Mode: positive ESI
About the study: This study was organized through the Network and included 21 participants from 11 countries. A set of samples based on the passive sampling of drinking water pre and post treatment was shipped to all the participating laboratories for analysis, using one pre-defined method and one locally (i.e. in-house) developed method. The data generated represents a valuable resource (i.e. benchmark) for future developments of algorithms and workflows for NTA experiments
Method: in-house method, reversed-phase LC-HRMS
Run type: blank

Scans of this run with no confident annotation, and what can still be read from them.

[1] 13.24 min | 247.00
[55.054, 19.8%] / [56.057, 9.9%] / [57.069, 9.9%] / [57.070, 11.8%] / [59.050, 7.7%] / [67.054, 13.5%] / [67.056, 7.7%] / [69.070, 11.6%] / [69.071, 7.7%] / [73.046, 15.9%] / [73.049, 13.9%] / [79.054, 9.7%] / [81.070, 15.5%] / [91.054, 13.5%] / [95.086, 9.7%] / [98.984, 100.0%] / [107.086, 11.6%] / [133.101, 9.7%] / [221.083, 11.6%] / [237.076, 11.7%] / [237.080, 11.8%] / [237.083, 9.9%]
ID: Small ions: 79.054 C6H7+, 67.054 C5H7+, 55.054 C4H7+. No formula scored well. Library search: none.

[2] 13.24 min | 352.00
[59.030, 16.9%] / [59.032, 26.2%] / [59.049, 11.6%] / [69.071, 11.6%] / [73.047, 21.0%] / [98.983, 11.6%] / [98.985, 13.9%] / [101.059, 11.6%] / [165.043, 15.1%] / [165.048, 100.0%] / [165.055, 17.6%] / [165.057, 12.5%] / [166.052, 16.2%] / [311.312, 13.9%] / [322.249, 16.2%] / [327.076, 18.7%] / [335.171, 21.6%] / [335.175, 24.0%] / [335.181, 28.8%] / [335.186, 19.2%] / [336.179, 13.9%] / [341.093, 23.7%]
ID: Small ions: 101.059 C5H9O2+, 59.049 C3H7O+. No formula scored well. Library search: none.

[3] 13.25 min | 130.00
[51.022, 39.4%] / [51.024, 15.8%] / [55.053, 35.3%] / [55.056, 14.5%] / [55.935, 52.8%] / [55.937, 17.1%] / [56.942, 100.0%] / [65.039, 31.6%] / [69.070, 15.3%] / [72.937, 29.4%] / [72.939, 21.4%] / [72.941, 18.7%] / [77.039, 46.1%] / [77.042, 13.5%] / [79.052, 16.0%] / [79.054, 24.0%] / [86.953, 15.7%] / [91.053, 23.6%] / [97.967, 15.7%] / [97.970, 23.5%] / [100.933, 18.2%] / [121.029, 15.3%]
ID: No formula scored well. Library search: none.

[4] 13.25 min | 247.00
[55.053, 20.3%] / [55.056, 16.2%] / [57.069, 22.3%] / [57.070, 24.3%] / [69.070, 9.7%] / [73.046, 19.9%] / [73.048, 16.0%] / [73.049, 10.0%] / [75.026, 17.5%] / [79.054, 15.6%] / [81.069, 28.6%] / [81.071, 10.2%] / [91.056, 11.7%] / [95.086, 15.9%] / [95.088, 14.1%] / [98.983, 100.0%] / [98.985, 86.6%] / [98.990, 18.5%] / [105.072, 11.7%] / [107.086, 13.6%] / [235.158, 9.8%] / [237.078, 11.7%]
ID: Small ions: 79.054 C6H7+. No formula scored well. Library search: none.

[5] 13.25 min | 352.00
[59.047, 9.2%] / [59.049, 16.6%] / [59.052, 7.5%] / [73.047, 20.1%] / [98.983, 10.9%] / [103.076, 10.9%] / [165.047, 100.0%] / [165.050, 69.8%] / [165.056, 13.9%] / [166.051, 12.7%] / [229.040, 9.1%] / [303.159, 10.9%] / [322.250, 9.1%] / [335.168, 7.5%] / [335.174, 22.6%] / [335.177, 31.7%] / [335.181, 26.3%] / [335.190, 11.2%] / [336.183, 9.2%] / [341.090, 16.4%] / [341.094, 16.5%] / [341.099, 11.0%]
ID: Small ions: 59.049 C3H7O+. No formula scored well. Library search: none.

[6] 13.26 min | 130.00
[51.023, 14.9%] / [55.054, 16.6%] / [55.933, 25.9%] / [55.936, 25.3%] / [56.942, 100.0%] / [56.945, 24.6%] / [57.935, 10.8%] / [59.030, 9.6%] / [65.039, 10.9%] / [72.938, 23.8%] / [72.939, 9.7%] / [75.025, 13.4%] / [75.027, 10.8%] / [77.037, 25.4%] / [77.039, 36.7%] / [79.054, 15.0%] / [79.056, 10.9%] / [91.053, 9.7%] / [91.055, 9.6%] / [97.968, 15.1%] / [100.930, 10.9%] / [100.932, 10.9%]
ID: No formula scored well. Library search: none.

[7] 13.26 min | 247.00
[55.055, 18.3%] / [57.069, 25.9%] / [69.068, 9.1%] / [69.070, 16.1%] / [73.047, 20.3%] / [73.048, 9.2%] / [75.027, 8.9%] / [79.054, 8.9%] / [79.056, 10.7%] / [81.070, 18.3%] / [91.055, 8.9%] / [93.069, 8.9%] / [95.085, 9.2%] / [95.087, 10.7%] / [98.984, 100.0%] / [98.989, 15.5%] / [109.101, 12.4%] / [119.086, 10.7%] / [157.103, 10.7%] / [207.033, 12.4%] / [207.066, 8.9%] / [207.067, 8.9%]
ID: Small ions: 91.055 C7H7+, 79.054 C6H7+, 55.055 C4H7+. No formula scored well. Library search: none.

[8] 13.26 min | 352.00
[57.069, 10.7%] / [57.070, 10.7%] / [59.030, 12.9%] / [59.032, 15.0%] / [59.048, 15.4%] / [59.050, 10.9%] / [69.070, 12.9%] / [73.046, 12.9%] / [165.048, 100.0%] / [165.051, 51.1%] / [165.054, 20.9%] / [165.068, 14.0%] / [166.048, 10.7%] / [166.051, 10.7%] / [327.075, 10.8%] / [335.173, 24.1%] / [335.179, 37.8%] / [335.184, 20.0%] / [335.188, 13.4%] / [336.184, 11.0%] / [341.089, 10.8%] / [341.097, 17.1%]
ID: Small ions: 69.070 C5H9+, 57.070 C4H9+. No formula scored well. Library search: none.
